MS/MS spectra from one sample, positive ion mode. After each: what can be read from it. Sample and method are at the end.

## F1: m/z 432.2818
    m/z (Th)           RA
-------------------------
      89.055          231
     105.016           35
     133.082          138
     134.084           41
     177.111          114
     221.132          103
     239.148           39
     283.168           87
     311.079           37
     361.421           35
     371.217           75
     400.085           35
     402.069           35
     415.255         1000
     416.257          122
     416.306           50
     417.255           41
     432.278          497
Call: [M+NH4]+ of C18H38O10, probably Nonaethylene glycol, OCCOCCOCCOCCOCCOCCOCCOCCOCCO. This scan alone may not settle the call. (p = 0.81). Elutes at 2.0 min.
Chance of each structure for C18H38O10 [M+NH4]+: Nonaethylene glycol, OCCOCCOCCOCCOCCOCCOCCOCCOCCO 0.81; other 0.19
Peak assignments: 221.132 C17H17+; 415.255 C18H39O10+ (NH3 lost); 432.278 C18H42NO10+ precursor

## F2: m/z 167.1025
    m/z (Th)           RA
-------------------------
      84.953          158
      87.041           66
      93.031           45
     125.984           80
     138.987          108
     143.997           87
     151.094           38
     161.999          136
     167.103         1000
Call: Ion formula probably C6H11N6+. This scan alone may not settle the call. Elutes at 2.0 min.

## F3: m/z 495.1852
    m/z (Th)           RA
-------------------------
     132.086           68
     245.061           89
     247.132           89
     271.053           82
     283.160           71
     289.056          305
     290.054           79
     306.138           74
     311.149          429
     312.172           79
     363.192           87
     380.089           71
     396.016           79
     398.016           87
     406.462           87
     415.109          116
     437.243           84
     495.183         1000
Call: Ion formula probably C24H31O11+. This scan alone may not settle the call. Elutes at 2.2 min.

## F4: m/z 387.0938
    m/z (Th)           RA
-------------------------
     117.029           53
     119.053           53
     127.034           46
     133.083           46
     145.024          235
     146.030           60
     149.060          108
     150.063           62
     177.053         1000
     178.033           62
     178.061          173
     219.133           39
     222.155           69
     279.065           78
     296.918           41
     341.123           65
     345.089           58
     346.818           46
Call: Ion C16H19O11+, likely [M+H]+ of C16H18O11; structure open. This scan alone may not settle the call. (p = 0.92). Elutes at 1.7 min.
Chance of each structure for C16H18O11 [M+H]+: O-Feruloylgalactaric acid, COc1cc(C=CC(=O)OC(C(=O)O)C(O)C(O)C(O)C(=O)O)ccc1O 0.26; other 0.74
Peak assignments: 149.060 C9H9O2+; 177.053 C10H9O3+

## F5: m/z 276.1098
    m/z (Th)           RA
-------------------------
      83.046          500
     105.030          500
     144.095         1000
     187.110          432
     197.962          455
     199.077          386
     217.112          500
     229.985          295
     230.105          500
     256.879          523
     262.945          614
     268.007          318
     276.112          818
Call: Ion formula probably C11H18NO7+. This scan alone may not settle the call. Elutes at 1.3 min.

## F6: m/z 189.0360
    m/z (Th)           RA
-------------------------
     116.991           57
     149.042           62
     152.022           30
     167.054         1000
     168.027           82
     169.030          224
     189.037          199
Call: Reads as siloxane background ion. (p = 0.95). Elutes at 2.4 min.

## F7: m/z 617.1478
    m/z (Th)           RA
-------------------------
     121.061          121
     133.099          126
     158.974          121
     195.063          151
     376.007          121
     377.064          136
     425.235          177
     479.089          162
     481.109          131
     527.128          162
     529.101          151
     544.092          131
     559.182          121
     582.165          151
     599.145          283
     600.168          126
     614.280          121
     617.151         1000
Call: Ion formula probably C27H30NaO15+. This scan alone may not settle the call. (p = 0.84). Elutes at 1.8 min.
Chance of each structure for C27H30O15 [M+Na]+: Vicenin 2, O=c1cc(-c2ccc(O)cc2)oc2c(C3OC(CO)C(O)C(O)C3O)c(O)c(C3OC(CO)C(O)C(O)C3O)c(O)c12 0.25; O=c1c(-c2ccc(O)cc2)coc2c(C3OC(CO)C(O)C(O)C3O)c(O)c(C3OC(CO)C(O)C(O)C3O)c(O)c12 0.03; other 0.72
Peak assignments: 479.089 C23H20NaO10+; 529.101 C25H21O13+ (C2H9NaO2 lost); 617.151 C27H30NaO15+ precursor

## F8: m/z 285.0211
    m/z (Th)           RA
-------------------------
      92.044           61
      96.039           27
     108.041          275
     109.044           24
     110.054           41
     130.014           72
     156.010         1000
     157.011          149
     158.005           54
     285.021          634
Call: [M+H]+ of C10H9ClN4O2S; best candidate, uncertain: Sulfachloropyridazine, Nc1ccc(S(=O)(=O)Nc2ccc(Cl)nn2)cc1. (p = 0.64). Elutes at 2.2 min.
Chance of each structure for C10H9ClN4O2S [M+H]+: Sulfachloropyridazine, Nc1ccc(S(=O)(=O)Nc2ccc(Cl)nn2)cc1 0.64; other 0.36

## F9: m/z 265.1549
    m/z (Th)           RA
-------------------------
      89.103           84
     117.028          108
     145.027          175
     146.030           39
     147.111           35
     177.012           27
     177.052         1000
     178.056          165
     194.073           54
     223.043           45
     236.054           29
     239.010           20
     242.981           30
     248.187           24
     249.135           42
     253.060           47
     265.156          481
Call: [M+H]+ of C14H20N2O3; best candidate, uncertain: Feruloylputrescine, COc1cc(C=CC(=O)NCCCCN)ccc1O. Class: Cinnamic acids and derivatives. This scan alone may not settle the call. (p = 0.56). Elutes at 1.5 min.
Chance of each structure for C14H20N2O3 [M+H]+: Feruloylputrescine, COc1cc(C=CC(=O)NCCCCN)ccc1O 0.56; COc1ccc(C=CC(=O)NCCCCN)cc1O 0.06; other 0.38
Peak assignments: 117.028 C3H5N2O3+; 145.027 C9H5O2+; 177.052 C10H9O3+ (C4H12N2 lost); 265.156 C14H21N2O3+ precursor

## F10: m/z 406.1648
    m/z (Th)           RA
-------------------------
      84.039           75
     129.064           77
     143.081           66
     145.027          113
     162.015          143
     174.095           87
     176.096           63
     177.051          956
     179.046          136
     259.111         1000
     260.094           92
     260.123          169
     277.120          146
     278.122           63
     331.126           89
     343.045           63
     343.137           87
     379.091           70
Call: Ion formula probably C24H24NO5+. This scan alone may not settle the call. Elutes at 1.6 min.

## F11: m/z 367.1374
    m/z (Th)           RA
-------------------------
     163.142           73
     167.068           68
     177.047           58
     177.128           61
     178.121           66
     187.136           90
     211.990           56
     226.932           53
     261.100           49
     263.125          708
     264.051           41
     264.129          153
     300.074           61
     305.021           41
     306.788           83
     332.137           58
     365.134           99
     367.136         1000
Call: Ion C16H24NaO8+, likely [M+Na]+ of C16H24O8; structure open. This scan alone may not settle the call. (p = 0.92). Elutes at 1.8 min.
Peak assignments: 167.068 C7H12NaO3+; 177.128 C12H17O+; 367.136 C16H24NaO8+ precursor

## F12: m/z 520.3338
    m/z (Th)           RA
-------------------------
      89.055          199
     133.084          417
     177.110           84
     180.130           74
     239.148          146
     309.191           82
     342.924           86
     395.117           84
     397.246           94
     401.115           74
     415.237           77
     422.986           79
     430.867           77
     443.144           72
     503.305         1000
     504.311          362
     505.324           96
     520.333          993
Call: [M+NH4]+ of C22H46O12, probably undecaethylene glycol, OCCOCCOCCOCCOCCOCCOCCOCCOCCOCCOCCO. This scan alone may not settle the call. (p = 0.74). Elutes at 2.3 min.
Chance of each structure for C22H46O12 [M+NH4]+: undecaethylene glycol, OCCOCCOCCOCCOCCOCCOCCOCCOCCOCCOCCO 0.74; other 0.26
Peak assignments: 239.148 C10H23O6+ (*OCCOCCOCCOCCOCCO); 503.305 C22H47O12+ (NH3 lost); 520.333 C22H50NO12+ precursor

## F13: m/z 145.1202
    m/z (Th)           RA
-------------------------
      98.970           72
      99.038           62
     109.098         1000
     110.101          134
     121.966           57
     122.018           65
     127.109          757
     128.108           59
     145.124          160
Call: Neutral losses: H2O to 127.109, 2 H2O to 109.098. Elutes at 2.0 min.

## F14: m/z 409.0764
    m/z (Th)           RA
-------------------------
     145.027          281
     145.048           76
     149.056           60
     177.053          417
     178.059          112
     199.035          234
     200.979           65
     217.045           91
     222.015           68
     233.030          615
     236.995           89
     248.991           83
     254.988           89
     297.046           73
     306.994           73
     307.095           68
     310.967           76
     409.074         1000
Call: [M+Na]+ of C16H18O11, probably O-Feruloylgalactaric acid, COc1cc(C=CC(=O)OC(C(=O)O)C(O)C(O)C(O)C(=O)O)ccc1O. Class: Organooxygen compounds. This scan alone may not settle the call. (p = 0.80). Elutes at 1.5 min.
Chance of each structure for C16H18O11 [M+Na]+: O-Feruloylgalactaric acid, COc1cc(C=CC(=O)OC(C(=O)O)C(O)C(O)C(O)C(=O)O)ccc1O 0.80; other 0.20
Peak assignments: 149.056 C7H10NaO2+; 199.035 C10H8NaO3+; 217.045 C10H10NaO4+; 233.030 C8H9O8+; 297.046 C9H13O11+; 409.074 C16H18NaO11+ precursor

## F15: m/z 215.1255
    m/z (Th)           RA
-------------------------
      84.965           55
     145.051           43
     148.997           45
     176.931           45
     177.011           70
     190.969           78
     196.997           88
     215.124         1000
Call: Ion formula C9H20NaO4+; adduct and structure open. Another ion of the same compound would help confirm this. Elutes at 1.7 min.

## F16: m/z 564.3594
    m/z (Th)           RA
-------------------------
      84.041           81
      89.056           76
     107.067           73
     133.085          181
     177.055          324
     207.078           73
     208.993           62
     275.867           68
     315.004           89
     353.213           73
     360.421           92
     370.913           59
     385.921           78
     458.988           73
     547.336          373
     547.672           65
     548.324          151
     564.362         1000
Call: Ion formula probably C24H54NO13+. This scan alone may not settle the call. Elutes at 2.4 min.

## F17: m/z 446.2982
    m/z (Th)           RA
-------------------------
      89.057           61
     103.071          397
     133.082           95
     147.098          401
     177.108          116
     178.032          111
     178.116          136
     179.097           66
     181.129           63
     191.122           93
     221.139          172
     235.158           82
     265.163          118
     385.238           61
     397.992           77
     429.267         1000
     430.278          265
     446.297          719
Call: Ion formula probably C19H44NO10+. This scan alone may not settle the call. Elutes at 2.4 min.

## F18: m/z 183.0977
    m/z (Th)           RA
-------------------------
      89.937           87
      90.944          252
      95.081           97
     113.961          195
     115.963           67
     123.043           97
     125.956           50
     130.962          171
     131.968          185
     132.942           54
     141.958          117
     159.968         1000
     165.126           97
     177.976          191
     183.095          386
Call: Reads as inorganic or metal-containing ion. (p = 0.80). Elutes at 1.3 min.

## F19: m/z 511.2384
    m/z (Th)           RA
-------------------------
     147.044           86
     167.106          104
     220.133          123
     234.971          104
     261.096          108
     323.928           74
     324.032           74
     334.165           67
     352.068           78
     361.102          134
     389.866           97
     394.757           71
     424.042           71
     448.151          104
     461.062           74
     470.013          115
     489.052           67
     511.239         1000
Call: Ion formula probably C20H40NaO13+. Another ion of the same compound would help confirm this. Elutes at 1.6 min.

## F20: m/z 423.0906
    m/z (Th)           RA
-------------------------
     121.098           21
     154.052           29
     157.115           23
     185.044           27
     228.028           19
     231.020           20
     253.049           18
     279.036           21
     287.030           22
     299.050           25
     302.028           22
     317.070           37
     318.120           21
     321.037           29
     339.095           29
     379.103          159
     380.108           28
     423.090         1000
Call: Ion formula probably C17H20NaO11+. This scan alone may not settle the call. Elutes at 2.5 min.

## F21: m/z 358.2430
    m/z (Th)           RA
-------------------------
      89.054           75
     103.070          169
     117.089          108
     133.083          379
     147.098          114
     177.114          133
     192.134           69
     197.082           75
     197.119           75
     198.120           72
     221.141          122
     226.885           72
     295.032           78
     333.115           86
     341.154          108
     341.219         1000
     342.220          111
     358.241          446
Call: [M+NH4]+ of C15H32O8; best candidate, uncertain: COCCOCCOCCOCCOCCOCCOCCO. This scan alone may not settle the call. (p = 0.62). Elutes at 2.0 min.
Chance of each structure for C15H32O8 [M+NH4]+: COCCOCCOCCOCCOCCOCCOCCO 0.62; other 0.38
Peak assignments: 117.089 C6H13O2+; 341.219 C15H33O8+ (NH3 lost); 358.241 C15H36NO8+ precursor

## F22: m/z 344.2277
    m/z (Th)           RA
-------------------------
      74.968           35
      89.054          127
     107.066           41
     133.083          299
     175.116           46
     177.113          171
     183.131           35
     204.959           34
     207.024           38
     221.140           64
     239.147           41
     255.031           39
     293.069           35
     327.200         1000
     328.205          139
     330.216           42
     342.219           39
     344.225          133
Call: [M+NH4]+ of C14H30O8, probably heptaethylene glycol, OCCOCCOCCOCCOCCOCCOCCO. Class: Organooxygen compounds. This scan alone may not settle the call. (p = 0.89). Elutes at 1.7 min.
Chance of each structure for C14H30O8 [M+NH4]+: heptaethylene glycol, OCCOCCOCCOCCOCCOCCOCCO 0.89; other 0.11
Peak assignments: 239.147 C10H23O6+ (*OCCOCCOCCOCCOCCO); 327.200 C14H31O8+ (NH3 lost)

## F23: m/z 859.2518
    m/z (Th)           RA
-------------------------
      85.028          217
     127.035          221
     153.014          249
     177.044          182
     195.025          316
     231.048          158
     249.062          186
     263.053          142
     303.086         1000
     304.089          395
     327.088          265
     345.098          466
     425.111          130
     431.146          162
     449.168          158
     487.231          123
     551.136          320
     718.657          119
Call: Ion formula probably C37H47O23+. (p = 0.61). Elutes at 2.4 min.
Peak assignments: 85.028 C4H5O2+; 231.048 C9H11O7+; 263.053 C13H11O6+; 303.086 C16H15O6+; 345.098 C18H17O7+; 425.111 C12H25O16+; 449.168 C19H29O12+; 487.231 C27H35O8+; 551.136 C25H27O14+

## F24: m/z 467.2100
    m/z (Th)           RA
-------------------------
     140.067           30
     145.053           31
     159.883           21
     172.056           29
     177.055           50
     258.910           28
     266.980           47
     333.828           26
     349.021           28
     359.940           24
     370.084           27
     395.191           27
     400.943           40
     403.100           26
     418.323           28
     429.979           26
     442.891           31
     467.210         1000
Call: Ion formula C18H36NaO12+; adduct and structure open. Another ion of the same compound would help confirm this. Elutes at 1.4 min.

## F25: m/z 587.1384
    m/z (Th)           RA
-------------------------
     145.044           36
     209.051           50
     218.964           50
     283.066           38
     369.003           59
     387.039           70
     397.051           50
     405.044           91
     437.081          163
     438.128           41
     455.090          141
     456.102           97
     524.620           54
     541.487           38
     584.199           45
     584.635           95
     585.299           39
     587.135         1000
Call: Ion formula probably C26H28NaO14+. (p = 0.78). Elutes at 2.3 min.
Peak assignments: 283.066 C9H15O10+; 369.003 C12H10NaO12+; 437.081 C21H18NaO9+; 455.090 C21H20NaO10+; 587.135 C26H28NaO14+ precursor

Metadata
Organism: Citrus sinensis
MS platform: maXis 4G
Sample metadata: material: leaf; extract: ethanol (100%)
Study: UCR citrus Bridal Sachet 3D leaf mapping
